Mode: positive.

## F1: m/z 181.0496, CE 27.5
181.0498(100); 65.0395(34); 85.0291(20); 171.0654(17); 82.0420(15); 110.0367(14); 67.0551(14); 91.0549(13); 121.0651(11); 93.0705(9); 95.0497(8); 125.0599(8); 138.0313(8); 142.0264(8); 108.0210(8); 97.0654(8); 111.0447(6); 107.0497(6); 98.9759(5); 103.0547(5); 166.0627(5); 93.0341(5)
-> [M+H-H2O]+ of C9H10O5, probably Syringic acid, COc1cc(C(=O)O)cc(OC)c1O. Likely class: Benzene and substituted derivatives.
Chance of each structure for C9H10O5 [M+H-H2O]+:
  Syringic acid, COc1cc(C(=O)O)cc(OC)c1O 0.70
  3-Hydroxy-4,5-dimethoxybenzoic acid, COc1cc(C(=O)O)cc(O)c1OC 0.05
  other 0.25

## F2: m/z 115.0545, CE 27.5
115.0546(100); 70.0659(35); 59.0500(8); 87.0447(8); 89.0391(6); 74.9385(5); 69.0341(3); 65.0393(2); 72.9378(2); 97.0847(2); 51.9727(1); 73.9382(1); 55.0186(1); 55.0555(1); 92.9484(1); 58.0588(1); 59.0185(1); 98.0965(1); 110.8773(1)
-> Low-mass fragments fit 89.0391 C7H5+.

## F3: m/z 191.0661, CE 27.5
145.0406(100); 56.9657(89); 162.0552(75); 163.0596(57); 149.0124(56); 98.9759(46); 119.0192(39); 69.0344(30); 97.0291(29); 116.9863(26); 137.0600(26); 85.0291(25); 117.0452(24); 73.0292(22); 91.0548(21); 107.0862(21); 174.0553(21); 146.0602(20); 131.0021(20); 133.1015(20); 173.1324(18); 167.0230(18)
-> Low-mass fragments fit 117.0452 C7H5N2+, 91.0548 C7H7+.

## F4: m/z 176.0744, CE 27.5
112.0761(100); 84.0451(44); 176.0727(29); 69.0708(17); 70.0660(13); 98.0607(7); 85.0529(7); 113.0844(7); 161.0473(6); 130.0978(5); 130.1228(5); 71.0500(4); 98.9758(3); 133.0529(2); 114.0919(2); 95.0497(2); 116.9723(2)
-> Low-mass fragments fit 130.0978 C5H12N3O+, 112.0761 C6H10NO+, 98.0607 C5H8NO+.

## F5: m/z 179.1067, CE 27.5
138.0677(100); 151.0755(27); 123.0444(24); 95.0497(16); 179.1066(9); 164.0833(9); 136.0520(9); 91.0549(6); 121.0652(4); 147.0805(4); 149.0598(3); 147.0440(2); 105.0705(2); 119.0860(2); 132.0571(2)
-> The ion is C11H15O2+.

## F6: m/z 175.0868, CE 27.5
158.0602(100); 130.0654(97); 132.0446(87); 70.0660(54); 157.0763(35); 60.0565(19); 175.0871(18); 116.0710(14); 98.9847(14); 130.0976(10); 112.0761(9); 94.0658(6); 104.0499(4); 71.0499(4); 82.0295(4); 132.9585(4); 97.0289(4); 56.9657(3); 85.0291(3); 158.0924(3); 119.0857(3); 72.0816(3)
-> Likely formula C10H10N2O ([M+H]+, ion C10H11N2O+).

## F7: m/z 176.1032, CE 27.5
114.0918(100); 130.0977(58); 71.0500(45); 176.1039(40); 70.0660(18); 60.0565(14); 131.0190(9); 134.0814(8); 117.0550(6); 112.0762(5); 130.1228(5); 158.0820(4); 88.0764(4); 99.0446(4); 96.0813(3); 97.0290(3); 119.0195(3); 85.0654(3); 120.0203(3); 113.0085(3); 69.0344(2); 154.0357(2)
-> Likely formula C6H13N3O3 ([M+H]+, ion C6H14N3O3+).
Chance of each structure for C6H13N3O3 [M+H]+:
  5-Guanidino-2-hydroxypentanoic acid, N=C(N)NCCCC(O)C(=O)O 0.44
  other 0.56

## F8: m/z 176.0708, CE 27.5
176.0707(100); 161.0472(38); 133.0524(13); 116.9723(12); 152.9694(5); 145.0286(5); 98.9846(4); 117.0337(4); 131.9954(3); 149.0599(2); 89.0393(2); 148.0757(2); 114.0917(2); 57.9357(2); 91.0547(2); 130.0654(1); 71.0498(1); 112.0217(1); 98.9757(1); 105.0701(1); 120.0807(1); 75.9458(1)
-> Likely formula C10H9NO2 ([M+H]+, ion C10H10NO2+).

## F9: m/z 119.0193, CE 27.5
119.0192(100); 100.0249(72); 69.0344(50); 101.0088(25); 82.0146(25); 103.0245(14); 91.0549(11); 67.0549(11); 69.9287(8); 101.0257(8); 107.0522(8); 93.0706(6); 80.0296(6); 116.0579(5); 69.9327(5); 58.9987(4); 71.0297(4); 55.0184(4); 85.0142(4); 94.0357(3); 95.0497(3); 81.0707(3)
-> Reads as magnesium adduct ion (MgC2H7O4+).

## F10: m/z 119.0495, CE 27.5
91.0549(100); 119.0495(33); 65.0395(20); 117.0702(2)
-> The ion is C8H7O+.
Chance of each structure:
  Phenylacetic acid, O=C(O)Cc1ccccc1 as [M+H-H2O]+ 0.30
  4-ethenylidenecyclohexa-2,5-dien-1-one, C=C=C1C=CC(=O)C=C1 as [M+H]+ 0.04
  other 0.66

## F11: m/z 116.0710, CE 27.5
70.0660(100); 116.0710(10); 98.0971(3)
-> [M+H]+ of C5H9NO2, probably Proline, O=C(O)C1CCCN1.
Chance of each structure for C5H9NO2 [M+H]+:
  Proline, O=C(O)C1CCCN1 0.80
  other 0.20

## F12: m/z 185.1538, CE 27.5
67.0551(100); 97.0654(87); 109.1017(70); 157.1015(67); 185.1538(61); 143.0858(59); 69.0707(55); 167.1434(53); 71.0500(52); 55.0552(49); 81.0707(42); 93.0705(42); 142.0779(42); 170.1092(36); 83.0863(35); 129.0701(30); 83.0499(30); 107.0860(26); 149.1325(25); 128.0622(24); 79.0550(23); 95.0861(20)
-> Likely formula C11H20O2 ([M+H]+, ion C11H21O2+).

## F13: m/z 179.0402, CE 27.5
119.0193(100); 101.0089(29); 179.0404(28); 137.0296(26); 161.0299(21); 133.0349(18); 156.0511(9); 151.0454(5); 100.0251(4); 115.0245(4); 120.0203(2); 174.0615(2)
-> Losses from the precursor: H2O to 161.0299, C2H2O to 137.0296, CH2O2 to 133.0349, C2H4O2 to 119.0193.

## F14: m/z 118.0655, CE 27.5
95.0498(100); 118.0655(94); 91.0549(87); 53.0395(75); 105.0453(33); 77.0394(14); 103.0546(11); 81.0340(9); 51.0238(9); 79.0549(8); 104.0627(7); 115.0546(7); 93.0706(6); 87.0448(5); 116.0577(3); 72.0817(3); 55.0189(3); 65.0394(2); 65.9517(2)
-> Best ion formula, uncertain: C8H8N+.

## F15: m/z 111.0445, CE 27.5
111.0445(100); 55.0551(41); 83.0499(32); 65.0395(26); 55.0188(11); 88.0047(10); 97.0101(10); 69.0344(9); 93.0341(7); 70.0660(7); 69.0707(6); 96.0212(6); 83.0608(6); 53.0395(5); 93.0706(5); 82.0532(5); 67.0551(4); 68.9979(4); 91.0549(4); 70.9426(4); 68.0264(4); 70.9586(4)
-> Losses from the precursor: H2O to 93.0341, CO to 83.0499, C2H2O to 69.0344, CH2O2 to 65.0395. Low-mass fragments fit 93.0341 C6H5O+.

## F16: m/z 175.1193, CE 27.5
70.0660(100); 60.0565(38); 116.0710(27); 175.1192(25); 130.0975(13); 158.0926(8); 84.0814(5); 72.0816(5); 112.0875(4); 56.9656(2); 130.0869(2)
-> Tentatively Arginine, NC(N)=NCCCC(N)C(=O)O (C6H14N4O2, [M+H]+). Likely class: Carboxylic acids and derivatives.
Chance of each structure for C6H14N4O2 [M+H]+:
  Arginine, NC(N)=NCCCC(N)C(=O)O 0.69
  other 0.31

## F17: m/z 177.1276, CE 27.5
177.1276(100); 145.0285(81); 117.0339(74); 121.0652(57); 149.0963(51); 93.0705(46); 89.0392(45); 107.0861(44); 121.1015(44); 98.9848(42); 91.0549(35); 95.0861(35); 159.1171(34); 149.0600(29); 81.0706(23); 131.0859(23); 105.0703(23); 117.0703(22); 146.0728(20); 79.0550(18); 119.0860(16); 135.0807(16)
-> The ion is C12H17O+.

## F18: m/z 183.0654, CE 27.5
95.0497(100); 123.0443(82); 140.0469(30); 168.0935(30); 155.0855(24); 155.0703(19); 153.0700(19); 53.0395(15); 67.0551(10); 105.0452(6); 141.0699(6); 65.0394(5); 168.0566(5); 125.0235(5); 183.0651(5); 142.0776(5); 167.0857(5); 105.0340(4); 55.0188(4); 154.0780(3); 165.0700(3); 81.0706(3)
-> [M+H]+ of C9H10O4, probably Syringaldehyde, COc1cc(C=O)cc(OC)c1O.
Chance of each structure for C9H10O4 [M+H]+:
  Syringaldehyde, COc1cc(C=O)cc(OC)c1O 0.74
  other 0.26

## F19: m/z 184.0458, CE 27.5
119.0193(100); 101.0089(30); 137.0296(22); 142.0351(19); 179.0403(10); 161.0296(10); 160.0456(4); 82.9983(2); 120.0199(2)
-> Reads as magnesium adduct ion (MgC6H10NO4+).

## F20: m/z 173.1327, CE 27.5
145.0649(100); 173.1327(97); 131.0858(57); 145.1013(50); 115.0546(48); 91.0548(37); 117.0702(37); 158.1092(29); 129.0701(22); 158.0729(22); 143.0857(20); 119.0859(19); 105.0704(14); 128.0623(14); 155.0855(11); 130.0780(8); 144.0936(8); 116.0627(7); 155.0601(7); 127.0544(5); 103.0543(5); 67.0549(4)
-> The ion is C13H17+.

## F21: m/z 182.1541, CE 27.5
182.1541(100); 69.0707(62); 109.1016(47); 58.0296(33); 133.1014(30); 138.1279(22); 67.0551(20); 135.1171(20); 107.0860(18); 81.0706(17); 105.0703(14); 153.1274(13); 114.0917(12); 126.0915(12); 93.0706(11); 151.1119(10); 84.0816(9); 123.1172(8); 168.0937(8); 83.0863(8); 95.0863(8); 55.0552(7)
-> Likely formula C11H19NO ([M+H]+, ion C11H20NO+).

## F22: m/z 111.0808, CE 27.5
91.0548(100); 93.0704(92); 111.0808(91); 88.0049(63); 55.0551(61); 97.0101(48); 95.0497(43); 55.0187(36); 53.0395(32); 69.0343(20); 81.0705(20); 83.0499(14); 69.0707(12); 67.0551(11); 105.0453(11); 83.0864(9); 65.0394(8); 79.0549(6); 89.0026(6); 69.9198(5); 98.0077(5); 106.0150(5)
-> Likely formula C7H10O ([M+H]+, ion C7H11O+).
Chance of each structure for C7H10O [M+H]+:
  3-cyclohexene-1-carboxaldehyde, O=CC1CC=CCC1 0.36
  other 0.64

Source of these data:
Study organism: Laurus nobilis
Instrument: Q Exactive
Project: Reference metabolome of Laurus nobilis, several tissues, redundant spectra removed
